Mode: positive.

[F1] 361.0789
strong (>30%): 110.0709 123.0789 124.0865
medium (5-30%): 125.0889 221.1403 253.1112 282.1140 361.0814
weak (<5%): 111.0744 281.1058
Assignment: By mass alone: 124.0865 C6H10N3+, 110.0709 C5H8N3+. Retention 266 s.

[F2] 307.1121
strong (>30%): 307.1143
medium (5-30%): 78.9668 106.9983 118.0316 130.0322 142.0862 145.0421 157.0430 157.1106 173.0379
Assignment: By mass alone: 142.0862 C7H12NO2+. Ranked ion formulas (unconfirmed): C12H23N2O3S2+ 0.14. Retention 269 s.

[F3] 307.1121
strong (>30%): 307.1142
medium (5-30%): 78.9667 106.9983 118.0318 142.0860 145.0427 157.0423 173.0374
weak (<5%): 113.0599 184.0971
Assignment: By mass alone: 142.0860 C7H12NO2+, 113.0599 C6H9O2+. Ranked ion formulas (unconfirmed): C12H23N2O3S2+ 0.15. Retention 270 s.

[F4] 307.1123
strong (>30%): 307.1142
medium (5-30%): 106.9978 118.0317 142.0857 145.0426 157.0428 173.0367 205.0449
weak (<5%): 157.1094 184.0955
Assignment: By mass alone: 142.0857 C7H12NO2+. Retention 271 s.

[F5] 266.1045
strong (>30%): 182.0491 [C6H8N5S+ (*Nc1nc(SC)nc2nc[nH]c12)] 266.1065
medium (5-30%): 134.0456 [C5H4N5+] 165.0225 [C6H5N4S+ (*c1nc(SC)nc2nc[nH]c12)] 183.0512 248.0964 [C11H14N5S+]
weak (<5%): 167.0261 181.0765 184.0450 264.1013
Assignment: Likely CSc1nc(NCC=C(C)CO)c2[nH]cnc2n1 (C11H15N5OS, [M+H]+). Likely class: Imidazopyrimidines. Retention 281 s.
Candidates for C11H15N5OS [M+H]+, with the chance of each: CSc1nc(NCC=C(C)CO)c2[nH]cnc2n1, p=0.73; not listed, p=0.27

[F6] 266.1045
strong (>30%): 182.0491 [C6H8N5S+ (*Nc1nc(SC)nc2nc[nH]c12)] 266.1066
medium (5-30%): 134.0457 [C5H4N5+] 165.0227 [C6H5N4S+ (*c1nc(SC)nc2nc[nH]c12)] 183.0518 248.0963 [C11H14N5S+]
weak (<5%): 167.0256 181.0744 184.0450 194.0489
Assignment: Likely CSc1nc(NCC=C(C)CO)c2[nH]cnc2n1 (C11H15N5OS, [M+H]+). Likely class: Imidazopyrimidines. Retention 282 s.
Candidates for C11H15N5OS [M+H]+, with the chance of each: CSc1nc(NCC=C(C)CO)c2[nH]cnc2n1, p=0.73; not listed, p=0.27

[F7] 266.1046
strong (>30%): 182.0491 [C6H8N5S+ (*Nc1nc(SC)nc2nc[nH]c12)] 266.1067 [C11H16N5OS+ (precursor)]
medium (5-30%): 134.0457 [C5H4N5+] 165.0225 [C6H5N4S+ (*c1nc(SC)nc2nc[nH]c12)] 183.0520 248.0957 [C11H14N5S+]
weak (<5%): 167.0251 181.0761 184.0447 205.0540
Assignment: Likely CSc1nc(NCC=C(C)CO)c2[nH]cnc2n1 (C11H15N5OS, [M+H]+). Likely class: Imidazopyrimidines. Retention 284 s.
Candidates for C11H15N5OS [M+H]+, with the chance of each: CSc1nc(NCC=C(C)CO)c2[nH]cnc2n1, p=0.73; not listed, p=0.27

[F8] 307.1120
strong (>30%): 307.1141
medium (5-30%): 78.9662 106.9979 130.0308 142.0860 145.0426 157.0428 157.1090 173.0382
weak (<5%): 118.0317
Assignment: By mass alone: 142.0860 C7H12NO2+. Ranked ion formulas (unconfirmed): C12H23N2O3S2+ 0.17. Retention 284 s.

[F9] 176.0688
strong (>30%): 130.0647 [C9H8N+]
medium (5-30%): 103.0540 [C8H7+] 131.0688 148.0753 [C9H10NO+] 174.0371 176.0708 [C10H10NO2+ (precursor)]
weak (<5%): 106.0646 120.0439
Assignment: [M+H]+ of C10H9NO2; best candidate, uncertain: Indole-3-acetic acid, O=C(O)Cc1c[nH]c2ccccc12. Likely class: Indoles and derivatives. Retention 284 s.
Candidates for C10H9NO2 [M+H]+, with the chance of each: Indole-3-acetic acid, O=C(O)Cc1c[nH]c2ccccc12, p=0.70; not listed, p=0.30

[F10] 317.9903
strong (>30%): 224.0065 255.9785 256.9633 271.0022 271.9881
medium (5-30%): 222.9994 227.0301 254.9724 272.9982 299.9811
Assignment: Likely inorganic or metal-containing ion. This scan alone may not settle the call. Retention 286 s.

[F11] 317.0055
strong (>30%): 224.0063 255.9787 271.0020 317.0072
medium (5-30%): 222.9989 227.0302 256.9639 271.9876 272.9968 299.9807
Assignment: Neutral losses: NH3 to 299.9807, CH3NO to 271.9876, CH2O2 to 271.0020. Retention 287 s.

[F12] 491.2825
strong (>30%): 136.0751 [C8H10NO+] 229.1535 [C11H21N2O3+]
medium (5-30%): 70.0649 [C4H8N+] 230.1568 235.1428 [C13H19N2O2+] 245.1288 [C14H17N2O2+] 344.0967
weak (<5%): 72.0809
Assignment: [M+H]+ of C25H38N4O6; a weak lead is tyrosyl-l-valyl-l-prolyl-l-leucine, CC(C)CC(NC(=O)C1CCCN1C(=O)C(NC(=O)C(N)Cc1ccc(O)cc1)C(C)C)C(=O)O or something close to it. Retention 289 s.
Candidates for C25H38N4O6 [M+H]+, with the chance of each: tyrosyl-l-valyl-l-prolyl-l-leucine, CC(C)CC(NC(=O)C1CCCN1C(=O)C(NC(=O)C(N)Cc1ccc(O)cc1)C(C)C)C(=O)O, p=0.44; CCC(C)C(NC(=O)C1CCCN1C(=O)C(NC(=O)C(N)Cc1ccc(O)cc1)C(C)C)C(=O)O (in silico), p=0.04; not listed, p=0.52

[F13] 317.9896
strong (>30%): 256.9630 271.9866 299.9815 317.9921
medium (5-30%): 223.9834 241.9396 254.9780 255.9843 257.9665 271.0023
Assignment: Likely inorganic or metal-containing ion. Retention 291 s.

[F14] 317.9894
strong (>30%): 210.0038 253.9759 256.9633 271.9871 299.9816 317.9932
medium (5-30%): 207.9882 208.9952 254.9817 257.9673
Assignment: Likely inorganic or metal-containing ion. Retention 296 s.

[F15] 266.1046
strong (>30%): 182.0493 [C6H8N5S+ (*Nc1nc(SC)nc2nc[nH]c12)] 266.1069 [C11H16N5OS+ (precursor)]
medium (5-30%): 134.0460 [C5H4N5+] 165.0225 [C6H5N4S+ (*c1nc(SC)nc2nc[nH]c12)] 183.0516 248.0964 [C11H14N5S+]
weak (<5%): 135.0491 167.0252 184.0450 194.0486
Assignment: Likely CSc1nc(NCC=C(C)CO)c2[nH]cnc2n1 (C11H15N5OS, [M+H]+). Likely class: Imidazopyrimidines. Retention 298 s.
Candidates for C11H15N5OS [M+H]+, with the chance of each: CSc1nc(NCC=C(C)CO)c2[nH]cnc2n1, p=0.73; not listed, p=0.27

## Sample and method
Species: Burkholderia
Acquired on: impact
Sample metadata: extract: ethyl acetate; strain: Burkholderia cenocepacia J2315 hmgA variant; genotype: hmgA variant; medium: LB; time: 48 h
Data set: Burkholderia trimethoprim LB
